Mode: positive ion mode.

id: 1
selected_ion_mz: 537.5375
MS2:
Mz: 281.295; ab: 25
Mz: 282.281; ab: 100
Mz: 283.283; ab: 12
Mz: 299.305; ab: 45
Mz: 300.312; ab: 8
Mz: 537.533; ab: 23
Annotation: Composition C34H69N2O2+; not identified further. A better scan would help confirm this. Retention 7.5 min.

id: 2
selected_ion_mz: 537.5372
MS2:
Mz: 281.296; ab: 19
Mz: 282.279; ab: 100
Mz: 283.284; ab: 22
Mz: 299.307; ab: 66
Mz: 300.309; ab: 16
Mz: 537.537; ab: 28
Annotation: [M+H]+ of C34H68N2O2; a weak lead is N-[2-(hexadecanoylamino)ethyl]hexadecanamide, CCCCCCCCCCCCCCCC(=O)NCCNC(=O)CCCCCCCCCCCCCCC or something close to it. Class: Fatty Acyls. A better scan would help confirm this. Retention 7.5 min.
Annotated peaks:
  537.537 C34H69N2O2+ (precursor)
  282.279 C18H36NO+
  281.296 C18H37N2+
Possible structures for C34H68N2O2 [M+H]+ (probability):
  63% N-[2-(hexadecanoylamino)ethyl]hexadecanamide, CCCCCCCCCCCCCCCC(=O)NCCNC(=O)CCCCCCCCCCCCCCC
  37% something else

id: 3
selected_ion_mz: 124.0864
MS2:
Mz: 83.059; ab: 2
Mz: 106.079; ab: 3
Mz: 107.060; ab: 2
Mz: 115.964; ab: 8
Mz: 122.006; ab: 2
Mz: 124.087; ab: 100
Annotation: Composition C6H10N3+; not identified further. Retention 7.7 min.

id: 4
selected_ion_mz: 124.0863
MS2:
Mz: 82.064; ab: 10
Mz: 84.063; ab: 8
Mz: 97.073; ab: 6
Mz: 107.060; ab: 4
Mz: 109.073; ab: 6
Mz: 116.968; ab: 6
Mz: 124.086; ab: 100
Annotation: C6H10N3+; most likely C6H9N3 as [M+H]+. No structure assigned. Retention 7.7 min.

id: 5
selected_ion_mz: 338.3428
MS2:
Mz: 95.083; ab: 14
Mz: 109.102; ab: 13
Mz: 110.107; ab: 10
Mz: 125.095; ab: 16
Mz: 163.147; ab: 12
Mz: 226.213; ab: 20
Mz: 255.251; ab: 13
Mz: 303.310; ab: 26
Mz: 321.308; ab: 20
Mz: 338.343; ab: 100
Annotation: Composition C22H44NO+; not identified further. A better scan would help confirm this. Retention 7.7 min.

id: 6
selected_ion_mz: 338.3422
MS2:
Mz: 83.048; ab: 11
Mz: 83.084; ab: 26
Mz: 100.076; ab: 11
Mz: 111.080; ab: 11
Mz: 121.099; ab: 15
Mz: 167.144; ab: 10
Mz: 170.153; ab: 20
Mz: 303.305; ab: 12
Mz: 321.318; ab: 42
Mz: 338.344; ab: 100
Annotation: Losses from the precursor: H2O + NH3 to 303.305. By mass alone: 100.076 C5H10NO+, 83.084 C6H11+. Retention 7.8 min.

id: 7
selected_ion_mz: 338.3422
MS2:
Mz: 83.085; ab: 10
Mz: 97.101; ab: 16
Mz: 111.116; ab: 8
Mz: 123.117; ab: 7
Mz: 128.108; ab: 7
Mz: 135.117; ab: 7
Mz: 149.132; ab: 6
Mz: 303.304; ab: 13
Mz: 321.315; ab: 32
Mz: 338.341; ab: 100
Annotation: A weak lead: FA 22:1 amide, C22H43NO, [M+H]+. Retention 7.8 min.
Annotated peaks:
  338.341 C22H44NO+ (precursor)
  321.315 C22H41O+
  303.304 C22H39+
  149.132 C11H17+
  135.117 C10H15+
  123.117 C9H15+
  111.116 C8H15+
  97.101 C7H13+
  83.085 C6H11+

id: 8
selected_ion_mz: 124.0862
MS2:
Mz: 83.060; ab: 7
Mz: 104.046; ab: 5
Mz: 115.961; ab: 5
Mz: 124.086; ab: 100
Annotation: Best ion formula, uncertain: C6H10N3+. Retention 7.8 min.

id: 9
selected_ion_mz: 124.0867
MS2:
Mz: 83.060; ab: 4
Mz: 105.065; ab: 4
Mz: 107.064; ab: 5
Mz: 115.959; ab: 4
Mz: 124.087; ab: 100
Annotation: Composition C6H10N3+; not identified further. Retention 7.8 min.

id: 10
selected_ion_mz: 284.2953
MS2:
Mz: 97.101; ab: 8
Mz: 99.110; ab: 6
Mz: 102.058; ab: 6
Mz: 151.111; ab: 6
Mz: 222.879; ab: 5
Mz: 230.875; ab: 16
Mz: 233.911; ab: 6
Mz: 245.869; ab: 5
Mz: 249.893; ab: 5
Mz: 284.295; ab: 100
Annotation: Best ion formula, uncertain: C18H38NO+. Retention 7.8 min.

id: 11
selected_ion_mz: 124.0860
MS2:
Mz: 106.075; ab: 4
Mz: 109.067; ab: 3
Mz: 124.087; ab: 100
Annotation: Composition C6H10N3+; not identified further. A better scan would help confirm this. Retention 7.9 min.

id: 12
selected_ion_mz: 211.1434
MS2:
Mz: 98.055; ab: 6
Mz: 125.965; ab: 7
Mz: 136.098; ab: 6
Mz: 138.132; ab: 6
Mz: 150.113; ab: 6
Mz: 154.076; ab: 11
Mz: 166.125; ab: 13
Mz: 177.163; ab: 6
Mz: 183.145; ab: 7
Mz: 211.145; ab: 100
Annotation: Best ion formula, uncertain: C11H19N2O2+. Retention 7.9 min.

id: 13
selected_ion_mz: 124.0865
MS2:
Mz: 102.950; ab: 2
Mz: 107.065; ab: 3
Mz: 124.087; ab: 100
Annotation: Composition C6H10N3+; not identified further. A better scan would help confirm this. Retention 7.9 min.

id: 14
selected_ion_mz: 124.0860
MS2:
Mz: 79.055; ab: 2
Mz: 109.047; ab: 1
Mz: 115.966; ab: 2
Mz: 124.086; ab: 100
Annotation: Composition C6H10N3+; not identified further. A better scan would help confirm this. Retention 8.0 min.

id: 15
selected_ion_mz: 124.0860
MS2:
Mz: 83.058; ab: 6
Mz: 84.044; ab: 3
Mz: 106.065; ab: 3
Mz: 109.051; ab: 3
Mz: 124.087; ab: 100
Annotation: Composition C6H10N3+; not identified further. A better scan would help confirm this. Retention 8.0 min.

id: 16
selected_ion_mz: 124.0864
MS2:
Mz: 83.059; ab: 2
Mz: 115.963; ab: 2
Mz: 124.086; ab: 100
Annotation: Composition C6H10N3+; not identified further. A better scan would help confirm this. Retention 8.1 min.

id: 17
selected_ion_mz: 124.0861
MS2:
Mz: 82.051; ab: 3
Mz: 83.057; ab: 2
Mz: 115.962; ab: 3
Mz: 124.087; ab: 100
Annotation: Best ion formula, uncertain: C6H10N3+. Retention 8.2 min.

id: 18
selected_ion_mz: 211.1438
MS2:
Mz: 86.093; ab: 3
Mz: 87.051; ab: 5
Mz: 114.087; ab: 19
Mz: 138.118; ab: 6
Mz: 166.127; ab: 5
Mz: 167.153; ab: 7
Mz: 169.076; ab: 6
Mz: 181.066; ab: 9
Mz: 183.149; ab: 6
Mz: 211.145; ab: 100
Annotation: Best ion formula, uncertain: C11H19N2O2+. Retention 8.4 min.

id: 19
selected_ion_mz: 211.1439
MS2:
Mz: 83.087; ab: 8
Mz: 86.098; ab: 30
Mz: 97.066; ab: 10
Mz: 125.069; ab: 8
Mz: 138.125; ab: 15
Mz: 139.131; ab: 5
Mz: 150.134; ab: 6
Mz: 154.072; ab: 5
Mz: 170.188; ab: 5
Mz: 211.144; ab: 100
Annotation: C11H19N2O2+; most likely C11H18N2O2 as [M+H]+. No structure assigned. Retention 8.4 min.

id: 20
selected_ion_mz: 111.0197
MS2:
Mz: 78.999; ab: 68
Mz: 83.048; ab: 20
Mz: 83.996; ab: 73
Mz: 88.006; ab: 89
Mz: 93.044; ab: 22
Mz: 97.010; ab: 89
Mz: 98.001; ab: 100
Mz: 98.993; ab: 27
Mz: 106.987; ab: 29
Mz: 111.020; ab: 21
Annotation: Best ion formula, uncertain: C2H8O3P+. A better scan would help confirm this. Much of the strong signal is not assigned to this ion. Retention 8.5 min.

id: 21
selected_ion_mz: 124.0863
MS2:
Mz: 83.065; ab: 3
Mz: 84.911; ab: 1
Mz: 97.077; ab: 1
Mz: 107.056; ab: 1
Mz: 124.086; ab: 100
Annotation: C6H10N3+; most likely C6H9N3 as [M+H]+. No structure assigned. Retention 8.8 min.

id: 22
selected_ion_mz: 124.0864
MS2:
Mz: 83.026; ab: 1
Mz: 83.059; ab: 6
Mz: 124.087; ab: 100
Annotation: Composition C6H10N3+; not identified further. A better scan would help confirm this. Retention 8.9 min.
Annotated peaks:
  124.087 C6H10N3+ (precursor)
  83.059 C4H7N2+

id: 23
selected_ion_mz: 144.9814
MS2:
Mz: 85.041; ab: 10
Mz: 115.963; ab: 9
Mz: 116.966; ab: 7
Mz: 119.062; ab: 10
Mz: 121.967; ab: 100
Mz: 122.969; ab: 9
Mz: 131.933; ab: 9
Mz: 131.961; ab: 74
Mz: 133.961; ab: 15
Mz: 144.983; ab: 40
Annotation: Reads as inorganic or metal-containing ion. Retention 9.1 min.

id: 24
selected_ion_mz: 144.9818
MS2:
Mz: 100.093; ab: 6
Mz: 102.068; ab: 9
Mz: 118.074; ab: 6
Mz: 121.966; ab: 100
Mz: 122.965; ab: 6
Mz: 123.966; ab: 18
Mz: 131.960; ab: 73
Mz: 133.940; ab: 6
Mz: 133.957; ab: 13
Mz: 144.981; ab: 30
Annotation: Reads as inorganic or metal-containing ion. Retention 9.1 min.

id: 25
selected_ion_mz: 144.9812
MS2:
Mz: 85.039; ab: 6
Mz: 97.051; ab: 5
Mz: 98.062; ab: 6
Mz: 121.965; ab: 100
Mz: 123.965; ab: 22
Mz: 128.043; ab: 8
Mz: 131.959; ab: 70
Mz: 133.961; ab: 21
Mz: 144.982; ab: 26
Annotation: Reads as inorganic or metal-containing ion. Retention 9.1 min.

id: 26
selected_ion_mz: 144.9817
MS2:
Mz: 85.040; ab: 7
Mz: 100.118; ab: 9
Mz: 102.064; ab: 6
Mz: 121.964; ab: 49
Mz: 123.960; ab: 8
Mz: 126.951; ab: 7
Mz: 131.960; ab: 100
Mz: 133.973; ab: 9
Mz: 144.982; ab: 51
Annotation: Likely iron adduct ion: FeC3H7NO2+. Retention 9.2 min.

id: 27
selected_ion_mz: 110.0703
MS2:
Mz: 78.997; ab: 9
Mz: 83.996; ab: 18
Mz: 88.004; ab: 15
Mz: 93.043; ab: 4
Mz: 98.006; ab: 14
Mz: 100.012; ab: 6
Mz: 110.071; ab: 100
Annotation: Best ion formula, uncertain: C5H8N3+. A better scan would help confirm this. Retention 9.2 min.

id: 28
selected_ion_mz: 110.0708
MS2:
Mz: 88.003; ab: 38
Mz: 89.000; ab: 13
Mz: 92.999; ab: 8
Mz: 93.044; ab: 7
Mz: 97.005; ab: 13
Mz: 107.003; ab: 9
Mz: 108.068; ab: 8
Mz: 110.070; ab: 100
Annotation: Composition C5H8N3+; not identified further. A better scan would help confirm this. Retention 9.2 min.

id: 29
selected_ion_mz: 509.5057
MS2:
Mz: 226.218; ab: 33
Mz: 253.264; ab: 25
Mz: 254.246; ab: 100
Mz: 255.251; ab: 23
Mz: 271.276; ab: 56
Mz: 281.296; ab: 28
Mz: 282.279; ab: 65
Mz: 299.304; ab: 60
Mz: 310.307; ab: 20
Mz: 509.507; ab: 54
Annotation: Formula candidates: C32H65N2O2+ (score 0.33, explains 45%). Retention 9.3 min.

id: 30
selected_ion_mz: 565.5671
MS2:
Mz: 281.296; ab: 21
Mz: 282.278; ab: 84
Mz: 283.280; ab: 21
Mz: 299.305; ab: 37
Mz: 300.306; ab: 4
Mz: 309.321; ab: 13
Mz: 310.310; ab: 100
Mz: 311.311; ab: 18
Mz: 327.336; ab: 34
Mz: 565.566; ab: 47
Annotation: Likely N-[2-(hexadecanoylamino)ethyl]octadecanamide, CCCCCCCCCCCCCCCCCC(=O)NCCNC(=O)CCCCCCCCCCCCCCC or a close isomer (C36H72N2O2, [M+H]+). Retention 9.5 min.
Annotated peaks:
  565.566 C36H73N2O2+ (precursor)
  327.336 C20H43N2O+
  310.310 C20H40NO+
  299.305 C18H39N2O+
  282.278 C18H36NO+
  281.296 C18H37N2+
Possible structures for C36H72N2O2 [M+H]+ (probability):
  72% N-[2-(hexadecanoylamino)ethyl]octadecanamide, CCCCCCCCCCCCCCCCCC(=O)NCCNC(=O)CCCCCCCCCCCCCCC
  28% something else

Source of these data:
Source given for the study: Homo sapiens
MS platform: maXis
Study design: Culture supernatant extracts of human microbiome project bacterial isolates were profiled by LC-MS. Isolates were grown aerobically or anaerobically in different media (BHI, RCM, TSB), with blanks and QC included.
Run details: strain: Staphylococcus epidermidis NIHLM020; method: C18 reverse phase, positive ESI, maXis Impact HD; medium: reinforced clostridial medium; material: culture supernatant; extract: SPE, 100% methanol elution; setting: aerobic
Study: HMP cultures full set
Keywords: bacteria, cultures, gut
Repository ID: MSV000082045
